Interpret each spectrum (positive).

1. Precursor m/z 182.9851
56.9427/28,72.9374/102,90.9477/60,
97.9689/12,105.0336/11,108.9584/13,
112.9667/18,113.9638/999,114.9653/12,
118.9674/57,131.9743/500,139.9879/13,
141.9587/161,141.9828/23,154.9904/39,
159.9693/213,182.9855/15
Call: Reads as inorganic or metal-containing ion. Confidence 0.80. It comes off at 7.8 min.

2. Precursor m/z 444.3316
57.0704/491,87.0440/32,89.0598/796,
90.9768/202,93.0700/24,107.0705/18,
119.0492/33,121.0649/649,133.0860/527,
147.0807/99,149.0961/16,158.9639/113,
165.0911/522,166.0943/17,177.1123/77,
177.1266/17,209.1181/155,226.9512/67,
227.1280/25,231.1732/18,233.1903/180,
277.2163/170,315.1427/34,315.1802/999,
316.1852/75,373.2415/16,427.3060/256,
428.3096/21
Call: Likely CC(C)(C)CC(C)(C)c1ccc(OCCOCCOCCOCCOCCO)cc1 (C24H42O6, [M+NH4]+). Class: Benzene and substituted derivatives. Confidence 0.76. It comes off at 7.9 min.
Assigned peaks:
- 427.3060: C24H43O6+ loss of NH3
- 315.1802: C16H27O6+ from *c1ccc(OCCOCCOCCOCCOCCO)cc1
- 233.1903: C16H25O+ from *CCOc1ccc(C(C)(C)CC(C)(C)C)cc1
- 209.1181: C12H17O3+
- 165.0911: C10H13O2+
- 147.0807: C10H11O+
- 121.0649: C8H9O+
- 57.0704: C4H9+ from *C(C)(C)C
Possible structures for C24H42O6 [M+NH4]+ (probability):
- CC(C)(C)CC(C)(C)c1ccc(OCCOCCOCCOCCOCCO)cc1: 0.76
- not listed: 0.24

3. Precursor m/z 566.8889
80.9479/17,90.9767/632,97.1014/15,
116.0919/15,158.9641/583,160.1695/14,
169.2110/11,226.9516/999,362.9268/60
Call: Reads as inorganic or metal-containing ion. Confidence 0.80. It comes off at 7.7 min.

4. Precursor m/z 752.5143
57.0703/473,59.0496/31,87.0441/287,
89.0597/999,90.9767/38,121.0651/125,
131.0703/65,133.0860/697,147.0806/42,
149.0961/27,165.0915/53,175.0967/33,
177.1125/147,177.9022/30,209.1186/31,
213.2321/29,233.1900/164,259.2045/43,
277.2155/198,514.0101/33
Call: Likely CC(C)(C)CC(C)(C)c1ccc(OCCOCCOCCOCCOCCOCCOCCOCCOCCOCCOCCOCCO)cc1 (C38H70O13, [M+NH4]+). Class: Benzene and substituted derivatives. Confidence 0.75. It comes off at 7.7 min.
Assigned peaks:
- 277.2155: C18H29O2+ from *CCOCCOc1ccc(C(C)(C)CC(C)(C)C)cc1
- 233.1900: C16H25O+ from *CCOc1ccc(C(C)(C)CC(C)(C)C)cc1
- 177.1125: C8H17O4+ from *CCOCCOCCOCCO
- 165.0915: C10H13O2+
- 147.0806: C10H11O+
- 133.0860: C6H13O3+ from *CCOCCOCCO
- 131.0703: C6H11O3+
- 121.0651: C8H9O+
- 89.0597: C4H9O2+ from *CCOCCO
- 87.0441: C4H7O2+
- 57.0703: C4H9+ from *C(C)(C)C
Possible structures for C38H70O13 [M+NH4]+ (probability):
- CC(C)(C)CC(C)(C)c1ccc(OCCOCCOCCOCCOCCOCCOCCOCCOCCOCCOCCOCCO)cc1: 0.75
- CCCCCCCCc1ccc(OCCOCCOCCOCCOCCOCCOCCOCCOCCOCCOCCOCCO)cc1: 0.04
- not listed: 0.21

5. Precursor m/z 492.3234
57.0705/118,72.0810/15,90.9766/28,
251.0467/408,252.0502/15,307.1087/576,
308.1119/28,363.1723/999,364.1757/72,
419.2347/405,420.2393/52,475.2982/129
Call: [M+NH4]+ of C28H43O4P; best candidate, uncertain: bis(2,4-ditert-butylphenyl) hydrogen phosphate, CC(C)(C)c1ccc(OP(=O)(O)Oc2ccc(C(C)(C)C)cc2C(C)(C)C)c(C(C)(C)C)c1. Class: Organic phosphoric acids and derivatives. Confidence 0.64. It comes off at 7.7 min.
Assigned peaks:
- 475.2982: C28H44O4P+ loss of NH3
- 419.2347: C24H36O4P+ loss of C4H11N
- 363.1723: C20H28O4P+ loss of C8H19N
- 307.1087: C16H20O4P+ loss of C12H27N
- 251.0467: C12H12O4P+
- 57.0705: C4H9+
Possible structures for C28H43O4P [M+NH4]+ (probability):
- bis(2,4-ditert-butylphenyl) hydrogen phosphate, CC(C)(C)c1ccc(OP(=O)(O)Oc2ccc(C(C)(C)C)cc2C(C)(C)C)c(C(C)(C)C)c1: 0.64
- bis(2,6-ditert-butylphenyl) hydrogen phosphate, CC(C)(C)c1cccc(C(C)(C)C)c1OP(=O)(O)Oc1c(C(C)(C)C)cccc1C(C)(C)C: 0.04
- bis(3,5-ditert-butylphenyl) hydrogen phosphate, CC(C)(C)c1cc(OP(=O)(O)Oc2cc(C(C)(C)C)cc(C(C)(C)C)c2)cc(C(C)(C)C)c1: 0.03
- not listed: 0.29

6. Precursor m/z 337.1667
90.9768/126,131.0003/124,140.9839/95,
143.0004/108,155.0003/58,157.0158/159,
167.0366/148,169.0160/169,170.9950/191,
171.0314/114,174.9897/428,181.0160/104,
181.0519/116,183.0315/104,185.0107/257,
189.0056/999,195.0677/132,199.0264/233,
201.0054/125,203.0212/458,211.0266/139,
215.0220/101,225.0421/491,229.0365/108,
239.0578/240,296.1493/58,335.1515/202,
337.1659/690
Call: Reads as metal adduct ion. Confidence 0.88. It comes off at 7.8 min.

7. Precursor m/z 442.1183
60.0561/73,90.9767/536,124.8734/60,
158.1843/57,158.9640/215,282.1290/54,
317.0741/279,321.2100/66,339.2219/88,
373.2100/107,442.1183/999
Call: The ion is C20H19F2N3NaO5+. It comes off at 7.7 min.

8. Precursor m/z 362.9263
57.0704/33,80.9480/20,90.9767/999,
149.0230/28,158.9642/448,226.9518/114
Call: Likely salt cluster ion: C5H5O10Na6+. Confidence 0.94. It comes off at 7.9 min.

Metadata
Organism: Homo sapiens
Acquired on: Q Exactive
Preparation in this study: Fecal samples (200 mg in 1 ml) extracted and analysed by C18 reversed-phase UHPLC on a Thermo Q Exactive in positive mode.
Material: stool
Method: C18 RP UHPLC positive, Q Exactive
Treatment: stored dry (no buffer)
Title: Neurogerm Core buffer-stored samples.
Tags: GNPS, Metabolomics, Stool, Feces, Buffered, Optimization
